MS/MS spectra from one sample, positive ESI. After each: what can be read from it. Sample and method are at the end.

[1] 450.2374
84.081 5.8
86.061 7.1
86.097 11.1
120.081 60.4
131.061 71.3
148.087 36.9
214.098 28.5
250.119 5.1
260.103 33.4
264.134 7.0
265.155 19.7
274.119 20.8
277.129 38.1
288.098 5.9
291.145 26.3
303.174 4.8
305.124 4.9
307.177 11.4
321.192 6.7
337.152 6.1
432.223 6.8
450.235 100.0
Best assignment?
By mass alone: 148.087 C8H10N3+, 131.061 C8H7N2+, 120.081 C8H10N+, 86.097 C5H12N+, 86.061 C4H8NO+, 84.081 C5H10N+. Candidate ion formulas, none certain: C24H33N3NaO4+ (score 0.12, explains 94%). It comes off at 189 s.

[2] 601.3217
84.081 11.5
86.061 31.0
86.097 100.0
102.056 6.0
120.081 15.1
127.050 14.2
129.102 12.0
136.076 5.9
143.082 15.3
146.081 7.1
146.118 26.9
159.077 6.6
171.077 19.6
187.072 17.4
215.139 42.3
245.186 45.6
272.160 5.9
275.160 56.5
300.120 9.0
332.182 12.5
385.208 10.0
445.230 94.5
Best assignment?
By mass alone: 171.077 C7H11N2O3+, 159.077 C6H11N2O3+, 146.118 C7H16NO2+, 146.081 C6H12NO3+, 143.082 C6H11N2O2+, 136.076 C8H10NO+, 129.102 C6H13N2O+, 127.050 C5H7N2O2+, 120.081 C8H10N+, 102.056 C4H8NO2+, 86.097 C5H12N+, 86.061 C4H8NO+, 84.081 C5H10N+. It comes off at 193 s.

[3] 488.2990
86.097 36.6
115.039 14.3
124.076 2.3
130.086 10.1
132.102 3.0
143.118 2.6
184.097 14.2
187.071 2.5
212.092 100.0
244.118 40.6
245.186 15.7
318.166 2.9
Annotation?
By mass alone: 130.086 C6H12NO2+, 115.039 C5H7O3+, 86.097 C5H12N+. It comes off at 198 s.

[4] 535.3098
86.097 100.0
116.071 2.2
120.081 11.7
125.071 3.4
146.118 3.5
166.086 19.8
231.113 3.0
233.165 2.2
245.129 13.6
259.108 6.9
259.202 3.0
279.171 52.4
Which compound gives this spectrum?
By mass alone: 120.081 C8H10N+, 86.097 C5H12N+. It comes off at 209 s.

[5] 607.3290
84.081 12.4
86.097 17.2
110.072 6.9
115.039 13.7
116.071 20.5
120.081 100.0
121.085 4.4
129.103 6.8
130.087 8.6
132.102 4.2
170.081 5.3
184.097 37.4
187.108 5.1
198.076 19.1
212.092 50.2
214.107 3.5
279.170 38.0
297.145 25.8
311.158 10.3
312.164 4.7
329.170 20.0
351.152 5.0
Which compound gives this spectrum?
By mass alone: 170.081 C8H12NO3+, 130.087 C6H12NO2+, 129.103 C6H13N2O+, 120.081 C8H10N+, 116.071 C5H10NO2+, 115.039 C5H7O3+, 86.097 C5H12N+, 84.081 C5H10N+. It comes off at 215 s.

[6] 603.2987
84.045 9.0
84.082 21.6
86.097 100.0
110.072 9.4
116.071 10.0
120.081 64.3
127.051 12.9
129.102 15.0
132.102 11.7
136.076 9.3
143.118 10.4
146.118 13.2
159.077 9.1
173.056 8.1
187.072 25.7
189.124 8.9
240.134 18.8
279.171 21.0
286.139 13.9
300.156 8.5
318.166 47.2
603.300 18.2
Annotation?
By mass alone: 173.056 C6H9N2O4+, 159.077 C6H11N2O3+, 146.118 C7H16NO2+, 143.118 C7H15N2O+, 136.076 C8H10NO+, 132.102 C6H14NO2+, 129.102 C6H13N2O+, 127.051 C5H7N2O2+, 120.081 C8H10N+, 116.071 C5H10NO2+, 86.097 C5H12N+, 84.082 C5H10N+, 84.045 C4H6NO+. Candidate ion formulas, none certain: C25H43N6O11+ (score 0.40, explains 100%). It comes off at 216 s.

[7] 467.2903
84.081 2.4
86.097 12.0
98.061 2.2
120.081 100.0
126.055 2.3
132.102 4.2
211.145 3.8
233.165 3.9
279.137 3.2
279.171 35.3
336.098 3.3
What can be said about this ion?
Best ion formula, uncertain: C28H39N2O4+. Class: Carboxylic acids and derivatives. It comes off at 216 s.
Fragment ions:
  86.097: C5H12N+
  120.081: C8H10N+
  132.102: C6H14NO2+
  279.171: C15H23N2O3+

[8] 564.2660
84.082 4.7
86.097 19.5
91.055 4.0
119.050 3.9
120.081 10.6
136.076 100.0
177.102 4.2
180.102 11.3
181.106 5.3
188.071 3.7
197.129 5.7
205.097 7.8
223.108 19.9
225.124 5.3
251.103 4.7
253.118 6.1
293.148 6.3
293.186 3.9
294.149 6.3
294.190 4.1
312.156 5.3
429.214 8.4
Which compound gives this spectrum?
By mass alone: 136.076 C8H10NO+, 120.081 C8H10N+, 86.097 C5H12N+. It comes off at 218 s.

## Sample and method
Organism or sample type: Alteromonas
Mass spectrometer: Q Exactive
Sample metadata: genotype: wild type; medium: iron-supplemented medium; extract: PPL SPE, acidified to pH 2
Dataset: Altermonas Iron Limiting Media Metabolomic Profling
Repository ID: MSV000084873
